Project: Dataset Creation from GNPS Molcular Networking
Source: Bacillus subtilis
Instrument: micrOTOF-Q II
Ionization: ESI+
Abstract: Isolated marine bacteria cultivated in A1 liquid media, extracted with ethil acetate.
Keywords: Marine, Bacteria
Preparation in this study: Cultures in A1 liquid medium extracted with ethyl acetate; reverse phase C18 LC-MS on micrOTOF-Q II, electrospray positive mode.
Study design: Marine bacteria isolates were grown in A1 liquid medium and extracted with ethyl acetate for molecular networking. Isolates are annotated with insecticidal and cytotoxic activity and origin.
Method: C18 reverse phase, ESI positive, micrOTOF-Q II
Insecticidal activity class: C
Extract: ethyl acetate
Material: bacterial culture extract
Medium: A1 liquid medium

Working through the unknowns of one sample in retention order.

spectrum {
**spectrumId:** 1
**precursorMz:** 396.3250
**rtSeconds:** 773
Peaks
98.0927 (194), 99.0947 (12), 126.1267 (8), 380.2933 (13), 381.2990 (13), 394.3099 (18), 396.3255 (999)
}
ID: Composition C27H42NO+; not identified further.

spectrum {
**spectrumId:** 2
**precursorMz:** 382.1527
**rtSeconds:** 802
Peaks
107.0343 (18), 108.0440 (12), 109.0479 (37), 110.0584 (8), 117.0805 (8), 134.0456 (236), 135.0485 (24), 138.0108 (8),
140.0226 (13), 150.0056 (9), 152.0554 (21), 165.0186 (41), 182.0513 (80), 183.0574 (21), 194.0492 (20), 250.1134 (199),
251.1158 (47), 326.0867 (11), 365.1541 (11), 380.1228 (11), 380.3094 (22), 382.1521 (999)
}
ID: Likely CSc1nc(NCC=C(C)C)c2ncn(C3OC(CO)C(O)C3O)c2n1 (C16H23N5O4S, [M+H]+). Class: Purine nucleosides. (p = 0.71).
Structure candidates for C16H23N5O4S [M+H]+, most likely first: CSc1nc(NCC=C(C)C)c2ncn(C3OC(CO)C(O)C3O)c2n1, p=0.71; something else, p=0.29
Fragment ions: 382.1521 precursor; 326.0867 C12H16N5O4S+ (C4H8 lost); 250.1134 C11H16N5S+ (C5H8O4 lost); 165.0186 C8H5O4+; 152.0554 C5H6N5O+; 109.0479 C3H9O4+; 108.0440 C6H6NO+

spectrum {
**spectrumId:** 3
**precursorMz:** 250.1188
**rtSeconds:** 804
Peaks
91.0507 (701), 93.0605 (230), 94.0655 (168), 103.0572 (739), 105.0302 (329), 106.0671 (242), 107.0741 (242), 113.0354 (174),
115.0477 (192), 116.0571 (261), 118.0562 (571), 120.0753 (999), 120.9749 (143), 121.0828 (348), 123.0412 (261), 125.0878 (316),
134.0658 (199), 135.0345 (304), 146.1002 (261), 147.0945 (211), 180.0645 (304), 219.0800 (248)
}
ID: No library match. No confident formula. By mass alone: 94.0655 C6H8N+.

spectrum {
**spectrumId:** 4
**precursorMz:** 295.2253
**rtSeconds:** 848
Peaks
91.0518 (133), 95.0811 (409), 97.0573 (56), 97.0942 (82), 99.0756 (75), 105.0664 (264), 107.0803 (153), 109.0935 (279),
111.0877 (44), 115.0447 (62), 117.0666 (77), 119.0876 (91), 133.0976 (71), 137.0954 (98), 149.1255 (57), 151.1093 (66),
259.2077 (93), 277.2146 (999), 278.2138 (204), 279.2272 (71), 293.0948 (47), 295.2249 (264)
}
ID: Best ion formula, uncertain: C18H31O3+. Some main peaks are unassigned, so the spectrum may be mixed.

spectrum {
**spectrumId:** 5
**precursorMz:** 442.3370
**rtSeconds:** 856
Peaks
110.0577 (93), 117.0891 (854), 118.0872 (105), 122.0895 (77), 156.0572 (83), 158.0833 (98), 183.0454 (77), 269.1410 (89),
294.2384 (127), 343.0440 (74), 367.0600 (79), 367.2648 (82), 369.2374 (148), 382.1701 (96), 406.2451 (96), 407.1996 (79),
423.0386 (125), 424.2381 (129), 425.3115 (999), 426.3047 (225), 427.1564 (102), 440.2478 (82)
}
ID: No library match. No confident formula. By mass alone: 118.0872 C5H12NO2+.

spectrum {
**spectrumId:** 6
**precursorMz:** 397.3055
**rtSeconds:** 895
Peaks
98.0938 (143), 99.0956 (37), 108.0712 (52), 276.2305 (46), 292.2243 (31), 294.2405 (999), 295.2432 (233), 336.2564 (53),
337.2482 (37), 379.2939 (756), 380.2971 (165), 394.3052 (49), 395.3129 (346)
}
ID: Best ion formula, uncertain: C22H41N2O4+. (p = 0.58).
Fragment ions: 379.2939 C22H39N2O3+ (H2O lost); 294.2405 C18H32NO2+ (C4H9NO2 lost); 276.2305 C18H30NO+ (C4H11NO3 lost)

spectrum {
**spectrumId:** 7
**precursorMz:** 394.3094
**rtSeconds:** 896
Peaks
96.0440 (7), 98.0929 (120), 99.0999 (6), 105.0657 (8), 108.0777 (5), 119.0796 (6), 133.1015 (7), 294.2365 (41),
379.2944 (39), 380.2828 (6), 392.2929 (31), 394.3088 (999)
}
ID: Composition C27H40NO+; not identified further. A better scan would help confirm this.

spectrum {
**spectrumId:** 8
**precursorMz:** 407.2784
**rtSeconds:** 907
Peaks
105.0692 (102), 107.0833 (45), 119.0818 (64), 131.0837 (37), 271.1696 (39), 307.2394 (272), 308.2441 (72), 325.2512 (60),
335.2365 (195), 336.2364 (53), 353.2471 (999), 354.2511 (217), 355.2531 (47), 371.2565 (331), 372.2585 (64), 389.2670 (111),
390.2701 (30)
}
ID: Tentatively 3-alpha-7-beta-12-keto, CC(CCC(=O)O)C1CCC2C3C(O)CC4CC(O)CCC4(C)C3CC(=O)C12C (C24H38O5, [M+H]+). Class: Steroids and steroid derivatives. (p = 0.63).
Structure candidates for C24H38O5 [M+H]+, most likely first: 3-alpha-7-beta-12-keto, CC(CCC(=O)O)C1CCC2C3C(O)CC4CC(O)CCC4(C)C3CC(=O)C12C, p=0.63; 3alpha,12beta-Dihydroxy-11-oxo-5beta-cholan-24-oic Acid, CC(CCC(=O)O)C1CCC2C3CCC4CC(O)CCC4(C)C3C(=O)C(O)C12C, p=0.04; 3alpha,9alpha-Dihydroxy-11-oxo-5beta-cholan-24-oic Acid, CC(CCC(=O)O)C1CCC2C3CCC4CC(O)CCC4(C)C3(O)C(=O)CC12C, p=0.03; CC(CCC(=O)O)C1CCC2C3C(O)C(=O)C4CC(O)CCC4(C)C3CCC12C, p=0.03; something else, p=0.27
Fragment ions: 389.2670 C24H37O4+ (H2O lost); 371.2565 C24H35O3+ (2 H2O lost); 353.2471 C24H33O2+ (3 H2O lost); 335.2365 C24H31O+ (H8O4 lost); 325.2512 C23H33O+ (CH6O4 lost); 307.2394 C23H31+ (CH8O5 lost); 107.0833 C8H11+; 105.0692 C8H9+

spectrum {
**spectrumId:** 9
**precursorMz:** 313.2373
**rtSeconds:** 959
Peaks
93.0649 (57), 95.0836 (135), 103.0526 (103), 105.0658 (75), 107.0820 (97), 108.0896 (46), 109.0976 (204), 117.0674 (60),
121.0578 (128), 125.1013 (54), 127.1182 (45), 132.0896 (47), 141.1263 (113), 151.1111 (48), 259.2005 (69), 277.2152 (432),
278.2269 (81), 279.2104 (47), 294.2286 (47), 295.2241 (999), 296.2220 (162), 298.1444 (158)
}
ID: Ion C18H33O4+, likely [M+H]+ of C18H32O4; structure open. (p = 0.83).
Fragment ions: 295.2241 C18H31O3+ (H2O lost); 277.2152 C18H29O2+ (2 H2O lost); 151.1111 C10H15O+ (C8H18O3 lost); 141.1263 C9H17O+ (C9H16O3 lost); 103.0526 C8H7+; 95.0836 C7H11+

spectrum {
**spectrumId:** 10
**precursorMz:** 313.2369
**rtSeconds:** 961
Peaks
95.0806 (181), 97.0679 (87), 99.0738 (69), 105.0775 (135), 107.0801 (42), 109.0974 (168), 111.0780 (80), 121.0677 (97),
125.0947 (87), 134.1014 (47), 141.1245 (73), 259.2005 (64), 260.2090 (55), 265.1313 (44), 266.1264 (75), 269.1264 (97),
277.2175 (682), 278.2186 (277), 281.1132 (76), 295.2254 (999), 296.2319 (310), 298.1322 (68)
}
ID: Ion C18H33O4+, likely [M+H]+ of C18H32O4; structure open. (p = 0.83).
Fragment ions: 295.2254 C18H31O3+ (H2O lost); 277.2175 C18H29O2+ (2 H2O lost); 125.0947 C8H13O+ (C10H20O3 lost)

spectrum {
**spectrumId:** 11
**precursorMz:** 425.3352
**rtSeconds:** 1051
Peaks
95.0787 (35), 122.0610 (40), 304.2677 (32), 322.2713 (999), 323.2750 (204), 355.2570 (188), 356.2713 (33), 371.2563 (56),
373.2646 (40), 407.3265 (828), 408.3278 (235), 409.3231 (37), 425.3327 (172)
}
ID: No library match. Candidate ion formulas, none certain: C24H45N2O4+, score 0.61. If right, neutral C24H44N2O4, [M+H]+. Under C24H45N2O4+: assigned ions: 407.3265 C24H43N2O3+, 355.2570 C19H35N2O4+, 322.2713 C20H36NO2+, 122.0610 C7H8NO+.

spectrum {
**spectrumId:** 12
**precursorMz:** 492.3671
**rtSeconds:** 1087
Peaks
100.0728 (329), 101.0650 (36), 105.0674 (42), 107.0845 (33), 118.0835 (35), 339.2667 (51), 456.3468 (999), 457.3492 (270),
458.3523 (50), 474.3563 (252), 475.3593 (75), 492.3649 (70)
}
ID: Ion C29H50NO5+, likely [M+H]+ of C29H49NO5; structure open. Class: Steroids and steroid derivatives. (p = 0.88).
Structure candidates for C29H49NO5 [M+H]+, most likely first: CC(CCC(=O)NCCCCC(=O)O)C1CCC2C3CC(O)C4CC(O)CCC4(C)C3CCC12C (in silico), p=0.06; Val-UDCA, CC(C)C(NC(=O)CCC(C)C1CCC2C3C(O)CC4CC(O)CCC4(C)C3CCC12C)C(=O)O, p=0.04; something else, p=0.90
Fragment ions: 492.3649 precursor; 474.3563 C29H48NO4+ (H2O lost); 456.3468 C29H46NO3+ (2 H2O lost)

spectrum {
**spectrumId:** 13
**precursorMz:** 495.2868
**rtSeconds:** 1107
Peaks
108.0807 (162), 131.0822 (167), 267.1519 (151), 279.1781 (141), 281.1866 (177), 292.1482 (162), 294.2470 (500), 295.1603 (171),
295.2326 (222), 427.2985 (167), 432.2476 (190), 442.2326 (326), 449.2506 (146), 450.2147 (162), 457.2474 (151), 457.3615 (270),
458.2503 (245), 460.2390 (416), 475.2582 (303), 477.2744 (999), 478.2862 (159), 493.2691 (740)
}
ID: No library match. No confident formula. Neutral losses: H2O to 477.2744. By mass alone: 108.0807 C7H10N+.

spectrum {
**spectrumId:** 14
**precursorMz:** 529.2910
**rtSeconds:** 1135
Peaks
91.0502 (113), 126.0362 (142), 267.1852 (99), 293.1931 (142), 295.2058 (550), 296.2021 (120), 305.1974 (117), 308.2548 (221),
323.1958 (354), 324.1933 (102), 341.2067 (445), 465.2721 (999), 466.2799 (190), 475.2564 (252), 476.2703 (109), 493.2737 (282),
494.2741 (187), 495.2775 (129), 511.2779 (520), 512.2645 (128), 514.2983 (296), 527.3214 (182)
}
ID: Best ion formula, uncertain: C29H41N2O7+. (p = 0.61).
Fragment ions: 512.2645 C29H38NO7+ (NH3 lost); 511.2779 C29H39N2O6+ (H2O lost); 475.2564 C29H35N2O4+ (3 H2O lost); 465.2721 C28H37N2O4+ (CH2O2 + H2O lost); 324.1933 C21H26NO2+; 308.2548 C19H34NO2+; 295.2058 C21H27O+; 293.1931 C14H29O6+; 267.1852 C18H23N2+; 91.0502 C2H7N2O2+

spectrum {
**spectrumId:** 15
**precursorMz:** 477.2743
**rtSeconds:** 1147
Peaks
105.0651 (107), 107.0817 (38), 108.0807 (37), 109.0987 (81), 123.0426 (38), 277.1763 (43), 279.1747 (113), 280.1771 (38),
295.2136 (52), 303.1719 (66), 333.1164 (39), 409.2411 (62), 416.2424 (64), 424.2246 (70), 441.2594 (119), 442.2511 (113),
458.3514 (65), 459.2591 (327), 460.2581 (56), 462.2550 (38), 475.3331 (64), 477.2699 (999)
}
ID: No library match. No confident formula. Neutral losses: H2O to 459.2591. By mass alone: 108.0807 C7H10N+.
